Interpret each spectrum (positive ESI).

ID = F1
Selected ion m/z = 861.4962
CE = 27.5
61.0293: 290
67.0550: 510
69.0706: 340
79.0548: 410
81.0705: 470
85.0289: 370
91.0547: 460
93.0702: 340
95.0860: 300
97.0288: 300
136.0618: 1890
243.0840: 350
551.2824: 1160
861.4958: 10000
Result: Small ions: 136.0618 C5H6N5+, 97.0288 C5H5O2+, 95.0860 C7H11+, 93.0702 C7H9+, 91.0547 C7H7+, 85.0289 C4H5O2+, 79.0548 C6H7+. No confident formula. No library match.

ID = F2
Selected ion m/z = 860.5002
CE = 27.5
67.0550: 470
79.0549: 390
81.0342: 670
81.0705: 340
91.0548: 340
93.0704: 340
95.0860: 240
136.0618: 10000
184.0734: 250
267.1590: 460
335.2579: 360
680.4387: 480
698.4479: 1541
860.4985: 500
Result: Precursor loses C6H10O5 to 698.4479. Small ions: 136.0618 C5H6N5+. No confident formula. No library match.

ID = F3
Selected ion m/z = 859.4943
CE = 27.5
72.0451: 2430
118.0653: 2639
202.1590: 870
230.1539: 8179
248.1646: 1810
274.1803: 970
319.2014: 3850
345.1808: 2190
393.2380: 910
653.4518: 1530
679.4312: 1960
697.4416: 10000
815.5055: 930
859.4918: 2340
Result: Precursor loses C6H10O5 to 697.4416, C6H12O6 to 679.4312. Small ions: 118.0653 C8H8N+. No confident formula. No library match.

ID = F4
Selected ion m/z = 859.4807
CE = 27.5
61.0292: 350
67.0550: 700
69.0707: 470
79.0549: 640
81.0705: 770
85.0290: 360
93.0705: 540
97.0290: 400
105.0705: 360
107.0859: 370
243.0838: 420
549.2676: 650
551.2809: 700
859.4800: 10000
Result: Ion formula probably C45H72NaO14+.
Peaks:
61.0292 C2H5O2+
67.0550 C5H7+
69.0707 C5H9+
79.0549 C6H7+
81.0705 C6H9+
85.0290 C4H5O2+
93.0705 C7H9+
97.0290 C5H5O2+
105.0705 C8H9+
107.0859 C8H11+
243.0838 C9H16NaO6+
549.2676 C27H42NaO10+
859.4800 C45H72NaO14+ precursor

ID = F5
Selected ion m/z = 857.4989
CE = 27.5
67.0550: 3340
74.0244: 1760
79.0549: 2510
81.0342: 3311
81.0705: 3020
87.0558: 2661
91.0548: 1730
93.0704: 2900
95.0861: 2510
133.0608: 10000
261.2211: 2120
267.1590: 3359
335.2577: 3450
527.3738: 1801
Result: Small ions: 95.0861 C7H11+, 93.0704 C7H9+, 91.0548 C7H7+, 87.0558 C3H7N2O+. No confident formula. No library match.

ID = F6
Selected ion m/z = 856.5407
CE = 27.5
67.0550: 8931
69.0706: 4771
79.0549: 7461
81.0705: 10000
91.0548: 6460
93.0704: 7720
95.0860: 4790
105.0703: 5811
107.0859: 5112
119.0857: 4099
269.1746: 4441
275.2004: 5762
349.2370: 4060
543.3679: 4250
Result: Small ions: 119.0857 C9H11+, 107.0859 C8H11+, 105.0703 C8H9+, 95.0860 C7H11+, 93.0704 C7H9+, 91.0548 C7H7+. No confident formula. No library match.

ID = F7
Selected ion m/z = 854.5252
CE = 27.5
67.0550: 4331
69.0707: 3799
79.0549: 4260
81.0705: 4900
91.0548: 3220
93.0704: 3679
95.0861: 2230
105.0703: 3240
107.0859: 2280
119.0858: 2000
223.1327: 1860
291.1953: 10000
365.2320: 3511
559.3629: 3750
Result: Small ions: 119.0858 C9H11+, 107.0859 C8H11+, 105.0703 C8H9+, 95.0861 C7H11+, 93.0704 C7H9+, 91.0548 C7H7+. No confident formula. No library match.

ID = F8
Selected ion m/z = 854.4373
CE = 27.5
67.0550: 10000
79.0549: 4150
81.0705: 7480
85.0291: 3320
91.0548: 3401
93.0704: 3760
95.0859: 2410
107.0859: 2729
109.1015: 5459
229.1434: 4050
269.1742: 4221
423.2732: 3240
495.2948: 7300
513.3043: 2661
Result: Small ions: 109.1015 C8H13+, 107.0859 C8H11+, 95.0859 C7H11+, 93.0704 C7H9+, 91.0548 C7H7+. No confident formula. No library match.

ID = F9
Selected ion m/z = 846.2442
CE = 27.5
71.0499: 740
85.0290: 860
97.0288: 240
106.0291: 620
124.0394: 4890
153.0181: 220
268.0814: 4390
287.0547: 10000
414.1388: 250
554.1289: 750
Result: Ion C39H44NO20+, likely [M+H]+ of C39H43NO20; structure open. Class: Flavonoids.
Peaks:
71.0499 C4H7O+
85.0290 C4H5O2+
106.0291 C6H4NO+
124.0394 C6H6NO2+
268.0814 C12H14NO6+
287.0547 C15H11O6+
554.1289 C27H24NO12+

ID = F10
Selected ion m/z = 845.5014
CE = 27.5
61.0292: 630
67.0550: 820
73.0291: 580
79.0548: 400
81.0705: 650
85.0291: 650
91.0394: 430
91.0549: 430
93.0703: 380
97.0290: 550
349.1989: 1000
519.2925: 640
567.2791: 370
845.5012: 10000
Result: Small ions: 97.0290 C5H5O2+, 93.0703 C7H9+, 91.0394 C3H7O3+, 79.0548 C6H7+. No confident formula. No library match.

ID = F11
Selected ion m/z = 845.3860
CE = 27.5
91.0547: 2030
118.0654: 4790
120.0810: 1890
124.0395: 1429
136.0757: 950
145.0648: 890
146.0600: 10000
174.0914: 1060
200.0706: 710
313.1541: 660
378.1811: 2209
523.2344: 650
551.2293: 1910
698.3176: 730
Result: Ion C47H53N6O9+, likely [M+H]+ of C47H52N6O9; structure open.
Peaks:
91.0547 C7H7+
118.0654 C8H8N+
120.0810 C8H10N+
124.0395 C6H6NO2+
136.0757 C8H10NO+
145.0648 C10H9O+
146.0600 C9H8NO+
174.0914 C11H12NO+
200.0706 C12H10NO2+
313.1541 C18H21N2O3+
378.1811 C22H24N3O3+
698.3176 C38H44N5O8+

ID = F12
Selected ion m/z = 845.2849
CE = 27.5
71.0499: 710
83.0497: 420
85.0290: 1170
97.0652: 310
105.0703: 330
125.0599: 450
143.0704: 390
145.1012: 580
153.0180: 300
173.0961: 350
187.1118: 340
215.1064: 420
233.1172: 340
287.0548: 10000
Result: Ion formula probably C41H49O19+.
Peaks:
71.0499 C4H7O+
83.0497 C5H7O+
85.0290 C4H5O2+
125.0599 C7H9O2+
145.1012 C11H13+
215.1064 C14H15O2+
287.0548 C15H11O6+

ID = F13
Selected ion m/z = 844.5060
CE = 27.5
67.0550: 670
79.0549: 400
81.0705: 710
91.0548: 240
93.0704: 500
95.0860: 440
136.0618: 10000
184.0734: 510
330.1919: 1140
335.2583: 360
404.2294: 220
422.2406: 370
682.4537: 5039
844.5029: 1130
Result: Precursor loses C6H10O5 to 682.4537. Small ions: 136.0618 C5H6N5+. No confident formula. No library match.

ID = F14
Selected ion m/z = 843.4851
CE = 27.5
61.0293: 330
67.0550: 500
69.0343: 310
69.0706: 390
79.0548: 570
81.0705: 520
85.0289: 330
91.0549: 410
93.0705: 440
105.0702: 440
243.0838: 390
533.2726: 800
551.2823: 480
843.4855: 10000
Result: Small ions: 105.0702 C8H9+, 93.0705 C7H9+, 85.0289 C4H5O2+, 79.0548 C6H7+. No confident formula. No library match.

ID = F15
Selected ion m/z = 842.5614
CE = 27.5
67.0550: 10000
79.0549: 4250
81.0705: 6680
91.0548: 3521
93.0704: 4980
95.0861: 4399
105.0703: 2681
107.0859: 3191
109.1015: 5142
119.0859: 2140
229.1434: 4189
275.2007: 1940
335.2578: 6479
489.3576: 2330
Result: Small ions: 119.0859 C9H11+, 109.1015 C8H13+, 107.0859 C8H11+, 105.0703 C8H9+, 95.0861 C7H11+, 93.0704 C7H9+, 91.0548 C7H7+. No confident formula. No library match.

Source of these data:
Study organism: Sesbania cannabina
MS platform: Q Exactive
Study: Reference metabolome of Sesbania cannabina, several tissues, redundant spectra removed
